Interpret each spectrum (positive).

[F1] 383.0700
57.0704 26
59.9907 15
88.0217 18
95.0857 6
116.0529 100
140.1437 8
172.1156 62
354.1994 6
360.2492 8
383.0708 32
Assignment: Low-mass fragments fit 140.1437 C9H18N+, 95.0857 C7H11+, 57.0704 C4H9+. Candidate ion formulas, none certain: C14H20N2NaO5S2+ 0.15. RT 7.3 min.

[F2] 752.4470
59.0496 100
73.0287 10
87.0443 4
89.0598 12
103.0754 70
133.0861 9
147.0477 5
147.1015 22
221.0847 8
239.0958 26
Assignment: Low-mass fragments fit 133.0861 C6H13O3+, 103.0754 C5H11O2+, 89.0598 C4H9O2+, 73.0287 C3H5O2+, 59.0496 C3H7O+. RT 7.7 min.

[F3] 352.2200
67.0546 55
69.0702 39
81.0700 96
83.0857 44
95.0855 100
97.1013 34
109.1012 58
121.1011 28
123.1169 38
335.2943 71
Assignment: Low-mass fragments fit 109.1012 C8H13+, 95.0855 C7H11+, 83.0857 C6H11+, 81.0700 C6H9+, 67.0546 C5H7+. RT 7.8 min.

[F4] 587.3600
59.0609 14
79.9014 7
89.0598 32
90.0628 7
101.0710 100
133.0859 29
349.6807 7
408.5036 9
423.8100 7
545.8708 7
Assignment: Low-mass fragments fit 133.0859 C6H13O3+, 101.0710 C4H9N2O+, 89.0598 C4H9O2+, 59.0609 C2H7N2+. RT 7.8 min.

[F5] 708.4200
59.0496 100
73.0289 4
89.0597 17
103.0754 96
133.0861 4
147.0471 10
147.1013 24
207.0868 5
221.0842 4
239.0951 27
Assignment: Low-mass fragments fit 103.0754 C5H11O2+, 89.0597 C4H9O2+, 59.0496 C3H7O+. RT 7.8 min.

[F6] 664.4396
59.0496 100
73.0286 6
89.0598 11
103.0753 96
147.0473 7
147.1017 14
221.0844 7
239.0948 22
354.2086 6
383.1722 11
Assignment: Low-mass fragments fit 147.1017 C7H15O3+, 103.0753 C5H11O2+, 89.0598 C4H9O2+, 73.0286 C3H5O2+, 59.0496 C3H7O+. RT 7.8 min.

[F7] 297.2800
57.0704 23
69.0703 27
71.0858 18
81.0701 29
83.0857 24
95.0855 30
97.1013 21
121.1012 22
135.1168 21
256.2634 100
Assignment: Fragments: 95.0855 C7H11+, 81.0701 C6H9+. The ion is C19H37O2+. Estimated probability 1.00. RT 8.0 min.

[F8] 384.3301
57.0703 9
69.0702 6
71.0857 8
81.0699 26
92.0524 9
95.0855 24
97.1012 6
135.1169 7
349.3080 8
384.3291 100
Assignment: Low-mass fragments fit 135.1169 C10H15+, 95.0855 C7H11+, 81.0699 C6H9+, 71.0857 C5H11+, 57.0703 C4H9+. RT 8.2 min.

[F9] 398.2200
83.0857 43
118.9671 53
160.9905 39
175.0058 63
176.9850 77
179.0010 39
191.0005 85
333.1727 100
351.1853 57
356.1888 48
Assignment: Low-mass fragments fit 83.0857 C6H11+. Candidate ion formulas, none certain: C17H36NO7S+ 0.15. RT 8.3 min.

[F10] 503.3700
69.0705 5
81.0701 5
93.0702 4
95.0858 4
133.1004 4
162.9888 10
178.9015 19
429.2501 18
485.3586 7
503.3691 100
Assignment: Neutral losses: H2O to 485.3586. Low-mass fragments fit 95.0858 C7H11+, 93.0702 C7H9+, 81.0701 C6H9+, 69.0705 C5H9+. RT 8.5 min.

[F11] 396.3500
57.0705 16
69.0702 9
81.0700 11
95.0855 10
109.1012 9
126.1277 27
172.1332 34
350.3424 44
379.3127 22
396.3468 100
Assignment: Low-mass fragments fit 126.1277 C8H16N+, 95.0855 C7H11+, 81.0700 C6H9+, 69.0702 C5H9+, 57.0705 C4H9+. RT 8.9 min.

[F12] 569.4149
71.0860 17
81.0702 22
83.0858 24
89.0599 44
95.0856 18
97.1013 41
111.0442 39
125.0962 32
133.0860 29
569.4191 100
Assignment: Ion formula probably C34H58NaO5+. This ion alone may not settle the call. Estimated probability 0.72. RT 8.9 min.

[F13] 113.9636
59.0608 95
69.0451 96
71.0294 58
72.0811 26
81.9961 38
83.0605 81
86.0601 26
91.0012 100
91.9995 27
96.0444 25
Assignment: No confident match or formula. RT 8.9 min.

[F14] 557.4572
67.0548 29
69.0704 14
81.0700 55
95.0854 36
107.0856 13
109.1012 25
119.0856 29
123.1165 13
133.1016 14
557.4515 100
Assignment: Candidate ion formulas, none certain: C36H61O4+ 0.83. Under C36H61O4+: fragment formulas: 133.1016 C10H13+, 119.0856 C9H11+, 109.1012 C8H13+, 95.0854 C7H11+, 81.0700 C6H9+, 67.0548 C5H7+. RT 9.2 min.

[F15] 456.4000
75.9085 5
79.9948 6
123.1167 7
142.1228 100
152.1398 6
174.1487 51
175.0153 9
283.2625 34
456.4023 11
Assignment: Low-mass fragments fit 142.1228 C8H16NO+, 123.1167 C9H15+. RT 9.4 min.

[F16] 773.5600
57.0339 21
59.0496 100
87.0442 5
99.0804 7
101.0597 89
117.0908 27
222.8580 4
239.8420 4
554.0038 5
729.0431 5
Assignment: Main product ions: 101.0597 C5H9O2+, 59.0496 C3H7O+. Likely CC(O)COC(C)COC(C)COC(C)COC(C)COC(C)COC(C)COC(C)COC(C)COC(C)COC(C)COC(C)COC(C)CO (C39H80O14, [M+H]+). Likely class: Organooxygen compounds. Estimated probability 0.75. RT 9.6 min.
Possible structures for C39H80O14 [M+H]+ (probability): CC(O)COC(C)COC(C)COC(C)COC(C)COC(C)COC(C)COC(C)COC(C)COC(C)COC(C)COC(C)COC(C)CO, p=0.75; not listed, p=0.25

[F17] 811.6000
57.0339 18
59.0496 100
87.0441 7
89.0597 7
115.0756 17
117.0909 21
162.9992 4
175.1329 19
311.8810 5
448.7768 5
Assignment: Low-mass fragments fit 117.0909 C6H13O2+, 115.0756 C6H11O2+, 87.0441 C4H7O2+, 59.0496 C3H7O+, 57.0339 C3H5O+. RT 9.7 min.

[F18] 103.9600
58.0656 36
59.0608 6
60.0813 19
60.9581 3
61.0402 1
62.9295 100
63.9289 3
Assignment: Unknown. RT 11.8 min.

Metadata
Species: Mus musculus
Instrument: Q Exactive
Study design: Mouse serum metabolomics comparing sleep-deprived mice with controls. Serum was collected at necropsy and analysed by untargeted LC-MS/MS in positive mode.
Strain: C57BL/6N
Method: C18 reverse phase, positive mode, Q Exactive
Health: healthy
Treatment: control (no sleep deprivation)
Extract: methanol-water (4:1)
Material: serum
Title: ONR Primary - plasma
